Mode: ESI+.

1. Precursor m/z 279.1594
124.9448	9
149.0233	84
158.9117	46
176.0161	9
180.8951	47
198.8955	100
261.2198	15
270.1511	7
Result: Ion formula C16H23O4+; adduct and structure open. This scan alone may not settle the call. Retention time: 2.4 min.

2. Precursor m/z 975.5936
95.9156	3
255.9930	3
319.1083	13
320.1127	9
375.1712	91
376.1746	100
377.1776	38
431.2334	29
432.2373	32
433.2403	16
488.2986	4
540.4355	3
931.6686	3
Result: Tentative composition C58H87O8P2+. What was isolated is the M+2 isotope of that ion. Estimated probability 0.66. Retention time: 2.9 min.

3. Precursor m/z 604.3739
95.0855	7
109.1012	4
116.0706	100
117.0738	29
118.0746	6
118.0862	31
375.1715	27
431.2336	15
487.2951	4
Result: Fragments with one fitting formula: 118.0862 C5H12NO2+, 116.0706 C5H10NO2+, 95.0855 C7H11+. Retention time: 2.9 min.

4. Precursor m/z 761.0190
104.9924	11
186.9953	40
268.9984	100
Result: Likely salt cluster ion: C18H27O18Na10+. Estimated probability 0.85. Retention time: 3.2 min.

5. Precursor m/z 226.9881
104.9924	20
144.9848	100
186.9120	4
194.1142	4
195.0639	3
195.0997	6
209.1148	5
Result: Likely salt cluster ion: C4H7O5Na4+. Estimated probability 0.97. Retention time: 3.3 min.

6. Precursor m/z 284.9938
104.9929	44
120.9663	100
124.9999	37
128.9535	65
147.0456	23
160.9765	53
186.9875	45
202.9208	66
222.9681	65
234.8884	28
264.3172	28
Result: Likely inorganic or metal-containing ion. Estimated probability 0.65. Retention time: 3.3 min.

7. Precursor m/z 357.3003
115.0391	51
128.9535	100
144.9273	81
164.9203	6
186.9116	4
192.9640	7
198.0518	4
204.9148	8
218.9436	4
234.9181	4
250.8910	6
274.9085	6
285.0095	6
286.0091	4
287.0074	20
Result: C21H41O4+; most likely C21H40O4 as [M+H]+. No structure assigned. Some main peaks are unassigned, so the spectrum may be mixed. Retention time: 3.4 min.

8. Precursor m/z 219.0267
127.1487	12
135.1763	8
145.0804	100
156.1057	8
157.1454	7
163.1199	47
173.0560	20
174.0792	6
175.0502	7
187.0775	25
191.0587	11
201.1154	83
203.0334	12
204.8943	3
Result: Likely inorganic or metal-containing ion. This scan alone may not settle the call. Estimated probability 0.78. Retention time: 3.5 min.

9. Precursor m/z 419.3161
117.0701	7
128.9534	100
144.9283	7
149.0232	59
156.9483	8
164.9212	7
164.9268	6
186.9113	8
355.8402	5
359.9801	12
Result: Tentative composition C26H43O4+. This scan alone may not settle the call. Some main peaks are unassigned, so the spectrum may be mixed. Retention time: 3.5 min.

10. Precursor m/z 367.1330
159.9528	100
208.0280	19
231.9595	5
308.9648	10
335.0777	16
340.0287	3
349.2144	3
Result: Ion formula C17H23N2O5S+; adduct and structure open. This scan alone may not settle the call. Some main peaks are unassigned, so the spectrum may be mixed. Retention time: 3.5 min.

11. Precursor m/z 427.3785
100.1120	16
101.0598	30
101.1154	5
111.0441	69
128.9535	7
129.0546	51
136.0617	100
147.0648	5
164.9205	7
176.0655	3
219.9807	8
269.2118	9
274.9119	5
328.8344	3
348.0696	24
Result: Fragments with one fitting formula: 136.0617 C5H6N5+, 129.0546 C6H9O3+, 111.0441 C6H7O2+, 101.0598 C5H9O2+, 100.1120 C6H14N+. Often a marker: 136.0617 (protonated adenine); isomers are possible. Retention time: 3.6 min.

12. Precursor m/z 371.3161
90.0818	4
100.1122	5
101.0598	30	C5H9O2+
111.0441	66	C6H7O2+
116.9679	6
129.0545	63	C6H9O3+
133.0859	100
136.0622	7
142.1192	3
147.0650	18	C6H11O4+
176.0662	7
177.1120	24
184.8882	8
191.0545	15
194.0224	7
195.0358	46
210.0498	6
221.1388	4
262.2971	3
266.9979	5
285.0090	43
310.9984	4
326.0977	4
339.1374	4
341.1140	5
355.0696	54
Result: [M+H]+ of C22H42O4; best candidate, uncertain: Di(2-ethylhexyl) adipate, CCCCC(CC)COC(=O)CCCCC(=O)OCC(CC)CCCC. Likely class: Fatty Acyls. Estimated probability 0.63. Retention time: 3.6 min.
Candidates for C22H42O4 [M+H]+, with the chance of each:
  Di(2-ethylhexyl) adipate, CCCCC(CC)COC(=O)CCCCC(=O)OCC(CC)CCCC 63%
  Dioctyl adipate, CCCCCCCCOC(=O)CCCCC(=O)OCCCCCCCC 8%
  6-hexadecoxy-6-oxohexanoic acid, CCCCCCCCCCCCCCCCOC(=O)CCCCC(=O)O 3%
  none of these 26%

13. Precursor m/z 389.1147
130.9185	3
149.0233	6	C8H5O3+
155.0705	4
163.1124	3
230.0785	7	C11H13NNaO3+
249.0607	7
257.0870	4
311.1364	100	C16H20N2NaO3+
389.1131	66	C17H22N2NaO5S+ precursor
Result: C17H22N2NaO5S+; most likely C17H22N2O5S as [M+Na]+. No structure assigned. This ion alone may not settle the call. Estimated probability 0.72. Retention time: 3.8 min.

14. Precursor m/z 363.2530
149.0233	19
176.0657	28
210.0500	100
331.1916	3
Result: Tentative composition C22H35O4+. Some main peaks are unassigned, so the spectrum may be mixed. Retention time: 3.9 min.

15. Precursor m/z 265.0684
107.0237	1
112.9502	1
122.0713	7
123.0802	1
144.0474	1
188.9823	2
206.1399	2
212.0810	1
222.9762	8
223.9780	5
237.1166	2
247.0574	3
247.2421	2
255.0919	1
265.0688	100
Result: Losses from the precursor: H2O to 247.0574. Fragments with one fitting formula: 122.0713 C6H8N3+. Retention time: 4.0 min.

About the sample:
Source: Homo sapiens
Mass spectrometer: LTQ Orbitrap Velos
Study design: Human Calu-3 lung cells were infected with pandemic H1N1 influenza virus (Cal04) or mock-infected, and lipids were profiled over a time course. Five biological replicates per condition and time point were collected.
Time: 12 h
Material: cultured lung cells, lipid extract
Extract: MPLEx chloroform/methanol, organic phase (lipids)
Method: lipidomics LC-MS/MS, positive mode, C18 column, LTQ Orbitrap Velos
Strain: Calu-3
Treatment: mock infection
Data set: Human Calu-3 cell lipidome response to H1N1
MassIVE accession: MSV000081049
